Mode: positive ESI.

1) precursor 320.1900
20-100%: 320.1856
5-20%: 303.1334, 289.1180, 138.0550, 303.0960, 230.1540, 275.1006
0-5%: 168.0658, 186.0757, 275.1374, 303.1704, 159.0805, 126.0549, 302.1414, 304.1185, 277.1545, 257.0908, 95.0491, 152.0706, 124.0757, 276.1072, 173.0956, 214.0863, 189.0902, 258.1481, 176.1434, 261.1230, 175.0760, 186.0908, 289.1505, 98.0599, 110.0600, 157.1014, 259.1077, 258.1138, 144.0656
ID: Fragments with one fitting formula: 157.1014 C12H13+, 144.0656 C6H10NO3+. Retention time: 0.7 min.

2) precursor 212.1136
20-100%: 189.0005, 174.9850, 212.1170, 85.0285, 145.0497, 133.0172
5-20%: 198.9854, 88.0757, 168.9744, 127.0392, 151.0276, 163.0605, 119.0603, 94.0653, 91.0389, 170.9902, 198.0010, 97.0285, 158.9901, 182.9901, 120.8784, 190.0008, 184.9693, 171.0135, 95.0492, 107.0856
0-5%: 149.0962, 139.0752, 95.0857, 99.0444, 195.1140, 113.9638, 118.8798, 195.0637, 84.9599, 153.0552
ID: Fragments with one fitting formula: 91.0389 C3H7O3+, 88.0757 C4H10NO+. Retention time: 0.8 min.

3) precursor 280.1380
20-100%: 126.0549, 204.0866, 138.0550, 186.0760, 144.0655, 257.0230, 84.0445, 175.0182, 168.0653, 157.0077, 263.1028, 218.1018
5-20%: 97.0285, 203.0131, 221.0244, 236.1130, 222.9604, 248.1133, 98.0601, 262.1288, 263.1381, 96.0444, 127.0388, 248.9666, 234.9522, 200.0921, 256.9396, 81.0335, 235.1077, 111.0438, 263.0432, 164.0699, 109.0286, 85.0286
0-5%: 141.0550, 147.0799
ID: Mass differences fit CH4O to 248.1133. Fragments with one fitting formula: 144.0655 C6H10NO3+, 85.0286 C4H5O2+, 84.0445 C4H6NO+. Retention time: 0.9 min.

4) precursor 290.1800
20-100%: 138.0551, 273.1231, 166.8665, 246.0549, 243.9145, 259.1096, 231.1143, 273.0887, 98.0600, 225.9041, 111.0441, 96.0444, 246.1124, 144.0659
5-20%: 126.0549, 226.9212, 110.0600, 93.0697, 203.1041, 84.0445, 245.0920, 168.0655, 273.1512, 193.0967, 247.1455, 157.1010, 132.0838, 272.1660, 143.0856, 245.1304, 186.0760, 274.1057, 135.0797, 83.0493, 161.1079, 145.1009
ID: Fragments with one fitting formula: 144.0659 C6H10NO3+, 84.0445 C4H6NO+. Retention time: 0.7 min.

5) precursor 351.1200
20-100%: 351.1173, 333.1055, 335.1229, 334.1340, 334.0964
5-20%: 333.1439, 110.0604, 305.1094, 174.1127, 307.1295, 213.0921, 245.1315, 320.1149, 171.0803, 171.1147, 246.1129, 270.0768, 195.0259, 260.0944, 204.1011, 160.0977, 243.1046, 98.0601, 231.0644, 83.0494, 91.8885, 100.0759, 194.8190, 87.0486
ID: Mass differences fit CO2 to 307.1295. Fragments with one fitting formula: 160.0977 C7H14NO3+. Retention time: 1.5 min.

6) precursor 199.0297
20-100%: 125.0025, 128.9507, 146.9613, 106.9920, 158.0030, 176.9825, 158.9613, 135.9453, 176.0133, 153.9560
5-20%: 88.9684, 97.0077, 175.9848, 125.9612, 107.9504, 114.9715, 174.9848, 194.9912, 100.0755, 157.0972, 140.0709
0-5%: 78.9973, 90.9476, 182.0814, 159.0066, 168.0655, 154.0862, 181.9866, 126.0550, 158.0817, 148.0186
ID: Reads as inorganic or metal-containing ion. Retention time: 1.1 min.

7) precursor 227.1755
20-100%: 100.1121 [C6H14N+], 227.1755 [precursor], 209.1650 [C12H21N2O+], 163.9402
5-20%: 203.9382, 181.9509, 128.9510, 208.9428, 101.1152, 196.0581
0-5%: 186.9555, 90.9765, 210.0752, 83.0855, 185.9694, 154.0855, 210.1678, 105.9344, 146.9614, 185.9277, 123.9454, 169.0857
ID: Ion C12H23N2O2+, likely [M+H]+ of C12H22N2O2; structure open. Retention time: 1.4 min.

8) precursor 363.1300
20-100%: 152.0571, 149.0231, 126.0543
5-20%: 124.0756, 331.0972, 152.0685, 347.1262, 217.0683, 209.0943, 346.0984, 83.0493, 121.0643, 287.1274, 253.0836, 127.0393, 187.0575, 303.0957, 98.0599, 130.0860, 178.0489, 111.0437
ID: Tentative formulas, best first: C16H19N4O6+ 0.26. Retention time: 0.9 min.

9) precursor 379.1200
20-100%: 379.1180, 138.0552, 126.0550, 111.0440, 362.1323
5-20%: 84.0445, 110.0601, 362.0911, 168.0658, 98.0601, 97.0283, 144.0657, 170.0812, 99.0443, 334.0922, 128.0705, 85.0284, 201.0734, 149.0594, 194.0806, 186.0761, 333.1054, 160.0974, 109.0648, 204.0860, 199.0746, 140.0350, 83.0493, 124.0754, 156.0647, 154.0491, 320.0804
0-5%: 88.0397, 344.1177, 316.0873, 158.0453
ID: Fragments with one fitting formula: 160.0974 C7H14NO3+, 144.0657 C6H10NO3+, 140.0350 C6H6NO3+, 88.0397 C3H6NO2+, 85.0284 C4H5O2+, 84.0445 C4H6NO+. Retention time: 0.9 min.

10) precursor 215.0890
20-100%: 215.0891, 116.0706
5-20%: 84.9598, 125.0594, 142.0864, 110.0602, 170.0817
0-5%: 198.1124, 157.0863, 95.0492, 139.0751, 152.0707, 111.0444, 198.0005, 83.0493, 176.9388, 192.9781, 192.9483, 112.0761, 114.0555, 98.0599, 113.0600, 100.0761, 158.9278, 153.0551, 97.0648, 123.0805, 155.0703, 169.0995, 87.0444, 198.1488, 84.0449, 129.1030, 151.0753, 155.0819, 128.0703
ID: Ion formula probably C8H16NaO5+. This scan alone may not settle the call. Retention time: 1.2 min.

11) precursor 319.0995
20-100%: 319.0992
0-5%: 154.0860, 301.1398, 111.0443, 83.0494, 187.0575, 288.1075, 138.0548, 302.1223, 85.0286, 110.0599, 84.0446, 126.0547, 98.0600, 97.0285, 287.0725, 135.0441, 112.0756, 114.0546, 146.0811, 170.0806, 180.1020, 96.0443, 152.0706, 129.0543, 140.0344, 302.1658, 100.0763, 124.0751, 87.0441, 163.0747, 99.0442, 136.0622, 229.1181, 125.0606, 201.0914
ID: Mass differences fit CH4O to 287.0725, C5H8O4 to 187.0575. Fragments with one fitting formula: 146.0811 C6H12NO3+, 140.0344 C6H6NO3+, 125.0606 C7H9O2+, 114.0546 C5H8NO2+, 100.0763 C5H10NO+, 87.0441 C4H7O2+, 85.0286 C4H5O2+, 84.0446 C4H6NO+. Retention time: 0.9 min.

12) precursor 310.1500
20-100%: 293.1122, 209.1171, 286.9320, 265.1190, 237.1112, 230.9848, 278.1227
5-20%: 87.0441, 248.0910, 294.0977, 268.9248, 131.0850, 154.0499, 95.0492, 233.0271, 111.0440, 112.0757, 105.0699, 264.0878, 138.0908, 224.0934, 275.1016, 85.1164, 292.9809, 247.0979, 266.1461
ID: Fragments with one fitting formula: 131.0850 C10H11+, 105.0699 C8H9+, 87.0441 C4H7O2+. Retention time: 0.8 min.

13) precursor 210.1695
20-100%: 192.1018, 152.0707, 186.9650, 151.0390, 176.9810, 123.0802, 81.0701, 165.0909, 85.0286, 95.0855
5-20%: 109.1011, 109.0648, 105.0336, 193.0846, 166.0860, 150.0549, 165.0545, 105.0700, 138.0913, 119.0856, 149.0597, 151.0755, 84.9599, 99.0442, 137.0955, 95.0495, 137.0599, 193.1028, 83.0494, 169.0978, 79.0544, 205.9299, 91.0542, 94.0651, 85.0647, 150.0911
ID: No annotation. Retention time: 1.6 min.

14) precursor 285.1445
20-100%: 285.1442 [precursor]
5-20%: 270.1208 [C12H18N2O5+•], 197.0920 [C9H13N2O3+], 239.1030 [C11H15N2O4+], 252.1100 [C12H16N2O4+•], 225.1232 [C11H17N2O3+], 239.1397 [C12H19N2O3+], 224.1149 [C11H16N2O3+•]
0-5%: 226.1295, 195.1125 [C10H15N2O2+], 97.0284 [C5H5O2+], 271.1245, 154.0863 [C8H12NO2+], 198.0952, 138.0541 [C7H8NO2+], 110.0600 [C6H8NO+], 253.1149, 226.1081 [C11H16NO4+], 222.0755 [C11H12NO4+], 268.1206, 111.0439 [C6H7O2+], 224.0938, 153.0662 [C7H9N2O2+], 245.1003, 105.0701 [C8H9+], 268.0798, 128.0704 [C6H10NO2+], 138.0918 [C8H12NO+], 178.0853 [C10H12NO2+], 270.0936, 244.9366, 175.0743 [C11H11O2+], 142.0855 [C7H12NO2+], 267.0985, 240.1047, 232.0592
ID: Likely Palythene, CC=CNC1=C(OC)C(=NCC(=O)O)CC(O)(CO)C1 (C13H20N2O5, [M+H]+). Retention time: 0.9 min.
Possible structures for C13H20N2O5 [M+H]+ (probability): Palythene, CC=CNC1=C(OC)C(=NCC(=O)O)CC(O)(CO)C1 0.73; other 0.27

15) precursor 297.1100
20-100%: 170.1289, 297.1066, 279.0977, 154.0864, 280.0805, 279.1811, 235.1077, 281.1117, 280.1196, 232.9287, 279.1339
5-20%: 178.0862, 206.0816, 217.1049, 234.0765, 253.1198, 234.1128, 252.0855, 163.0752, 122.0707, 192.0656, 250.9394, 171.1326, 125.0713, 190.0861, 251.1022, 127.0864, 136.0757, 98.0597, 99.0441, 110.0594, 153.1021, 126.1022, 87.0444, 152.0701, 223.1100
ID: Mass differences fit CO2 to 253.1198. Fragments with one fitting formula: 126.1022 C6H12N3+, 122.0707 C6H8N3+, 87.0444 C4H7O2+. Retention time: 1.2 min.

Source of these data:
Source given for the study: environmental samples
Instrument: Q Exactive
Preparation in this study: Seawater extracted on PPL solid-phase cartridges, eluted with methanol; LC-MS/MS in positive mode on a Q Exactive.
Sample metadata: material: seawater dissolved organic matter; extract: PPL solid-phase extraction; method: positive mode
Dataset: Marine DOM Hawaii K-Bay Survey
Accession: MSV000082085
